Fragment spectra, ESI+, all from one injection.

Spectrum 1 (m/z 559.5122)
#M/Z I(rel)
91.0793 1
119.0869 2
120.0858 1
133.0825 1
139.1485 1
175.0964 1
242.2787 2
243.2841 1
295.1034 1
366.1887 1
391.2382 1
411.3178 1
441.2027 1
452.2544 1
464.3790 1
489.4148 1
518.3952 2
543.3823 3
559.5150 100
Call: Ion formula C34H68N2NaO2+; adduct and structure open. This ion alone may not settle the call. RT = 161 s

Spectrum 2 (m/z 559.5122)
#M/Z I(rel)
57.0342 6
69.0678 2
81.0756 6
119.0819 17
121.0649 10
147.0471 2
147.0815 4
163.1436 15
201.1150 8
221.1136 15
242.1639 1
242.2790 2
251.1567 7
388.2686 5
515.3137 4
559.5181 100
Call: [M+Na]+ of C34H68N2O2; a weak lead is N-[2-(hexadecanoylamino)ethyl]hexadecanamide, CCCCCCCCCCCCCCCC(=O)NCCNC(=O)CCCCCCCCCCCCCCC or something close to it. This ion alone may not settle the call. (p = 0.53). RT = 161 s.
Fragment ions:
  57.0342 C3H5O+
  121.0649 C8H9O+
  147.0815 C10H11O+
  559.5181 C34H68N2NaO2+ (precursor)

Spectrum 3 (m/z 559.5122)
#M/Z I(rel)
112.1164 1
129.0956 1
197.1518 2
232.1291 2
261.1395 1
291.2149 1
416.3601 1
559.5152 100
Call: [M+Na]+ of C34H68N2O2; a weak lead is N-[2-(hexadecanoylamino)ethyl]hexadecanamide, CCCCCCCCCCCCCCCC(=O)NCCNC(=O)CCCCCCCCCCCCCCC or something close to it. This ion alone may not settle the call. (p = 0.53). RT = 164 s

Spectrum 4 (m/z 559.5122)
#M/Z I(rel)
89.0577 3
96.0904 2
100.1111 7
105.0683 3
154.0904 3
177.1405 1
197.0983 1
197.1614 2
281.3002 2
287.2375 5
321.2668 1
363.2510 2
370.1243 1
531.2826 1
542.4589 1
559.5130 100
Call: C34H68N2NaO2+; most likely C34H68N2O2 as [M+Na]+. No structure assigned. This ion alone may not settle the call. (p = 0.89). RT = 164 s.
Fragment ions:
  100.1111 C6H14N+
  197.1614 C9H22N2NaO+
  287.2375 C20H31O+
  559.5130 C34H68N2NaO2+ (precursor)

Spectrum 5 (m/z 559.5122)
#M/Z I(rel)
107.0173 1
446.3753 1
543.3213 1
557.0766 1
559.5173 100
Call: Ion formula C34H68N2NaO2+; adduct and structure open. This ion alone may not settle the call. RT = 168 s

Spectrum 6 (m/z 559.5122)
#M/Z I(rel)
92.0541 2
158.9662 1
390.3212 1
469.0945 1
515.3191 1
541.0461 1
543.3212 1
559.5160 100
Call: Ion formula C34H68N2NaO2+; adduct and structure open. This ion alone may not settle the call. RT = 168 s

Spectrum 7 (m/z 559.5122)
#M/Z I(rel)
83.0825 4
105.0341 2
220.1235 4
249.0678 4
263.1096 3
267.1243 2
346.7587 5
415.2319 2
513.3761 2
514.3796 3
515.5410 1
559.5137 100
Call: Best ion formula, uncertain: C34H68N2NaO2+. This ion alone may not settle the call. RT = 168 s

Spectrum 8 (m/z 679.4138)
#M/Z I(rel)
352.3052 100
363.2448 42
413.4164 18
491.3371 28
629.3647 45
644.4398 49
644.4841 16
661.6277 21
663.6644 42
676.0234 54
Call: Best ion formula, uncertain: C39H60NaO8+. This ion alone may not settle the call. RT = 170 s

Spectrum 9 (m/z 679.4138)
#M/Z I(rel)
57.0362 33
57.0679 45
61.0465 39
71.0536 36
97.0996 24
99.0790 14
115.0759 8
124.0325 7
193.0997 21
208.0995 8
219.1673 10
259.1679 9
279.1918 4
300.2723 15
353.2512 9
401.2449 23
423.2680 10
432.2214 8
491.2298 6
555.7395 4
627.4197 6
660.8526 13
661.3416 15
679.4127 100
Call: Best ion formula, uncertain: C39H60NaO8+. This ion alone may not settle the call. Some main peaks are unassigned, so the spectrum may be mixed. RT = 170 s

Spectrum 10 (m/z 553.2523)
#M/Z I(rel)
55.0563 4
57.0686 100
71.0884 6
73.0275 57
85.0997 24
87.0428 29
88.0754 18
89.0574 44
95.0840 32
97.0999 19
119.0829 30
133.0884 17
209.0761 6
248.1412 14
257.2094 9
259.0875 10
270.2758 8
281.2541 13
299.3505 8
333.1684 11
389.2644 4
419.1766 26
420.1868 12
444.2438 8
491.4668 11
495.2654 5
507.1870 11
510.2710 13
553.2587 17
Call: Low-mass fragments fit 97.0999 C7H13+, 88.0754 C4H10NO+, 87.0428 C4H7O2+, 85.0997 C6H13+, 73.0275 C3H5O2+, 57.0686 C4H9+. RT = 170 s

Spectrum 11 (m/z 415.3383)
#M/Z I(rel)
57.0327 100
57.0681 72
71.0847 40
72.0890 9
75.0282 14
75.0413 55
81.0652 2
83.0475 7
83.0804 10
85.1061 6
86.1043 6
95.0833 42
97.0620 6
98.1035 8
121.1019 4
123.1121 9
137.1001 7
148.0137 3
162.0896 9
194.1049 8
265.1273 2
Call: Best ion formula, uncertain: C24H47O5+. (p = 0.61). RT = 172 s.
Fragment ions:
  57.0327 C3H5O+
  57.0681 C4H9+
  71.0847 C5H11+
  83.0475 C5H7O+

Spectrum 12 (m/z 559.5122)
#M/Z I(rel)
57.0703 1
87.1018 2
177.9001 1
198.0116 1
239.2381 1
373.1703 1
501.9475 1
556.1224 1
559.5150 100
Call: Ion formula C34H68N2NaO2+; adduct and structure open. This ion alone may not settle the call. RT = 172 s

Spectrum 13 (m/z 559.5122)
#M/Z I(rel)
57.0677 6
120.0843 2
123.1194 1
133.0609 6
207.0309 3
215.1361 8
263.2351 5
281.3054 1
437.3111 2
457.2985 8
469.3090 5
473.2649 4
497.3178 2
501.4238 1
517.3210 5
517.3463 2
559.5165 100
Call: Ion formula C34H68N2NaO2+; adduct and structure open. This ion alone may not settle the call. RT = 172 s

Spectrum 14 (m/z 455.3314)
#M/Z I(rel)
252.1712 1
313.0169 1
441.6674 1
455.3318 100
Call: Best ion formula, uncertain: C24H48NaO6+. A better scan would help confirm this. RT = 173 s

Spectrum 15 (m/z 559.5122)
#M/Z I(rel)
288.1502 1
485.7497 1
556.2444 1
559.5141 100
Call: Ion formula C34H68N2NaO2+; adduct and structure open. This ion alone may not settle the call. RT = 173 s

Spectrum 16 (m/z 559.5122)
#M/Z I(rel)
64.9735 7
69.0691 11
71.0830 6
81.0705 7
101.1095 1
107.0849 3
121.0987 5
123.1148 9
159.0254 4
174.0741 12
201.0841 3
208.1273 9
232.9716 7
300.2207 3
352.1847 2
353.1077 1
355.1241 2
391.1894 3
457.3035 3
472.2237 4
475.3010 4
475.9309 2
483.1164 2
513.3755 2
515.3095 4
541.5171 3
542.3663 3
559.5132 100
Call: Best ion formula, uncertain: C34H68N2NaO2+. This ion alone may not settle the call. RT = 174 s

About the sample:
Source: Antarctic bacteria
Mass spectrometer: Agilent QTOF
Run details: treatment: sodium nitroprusside (SNP)
Title: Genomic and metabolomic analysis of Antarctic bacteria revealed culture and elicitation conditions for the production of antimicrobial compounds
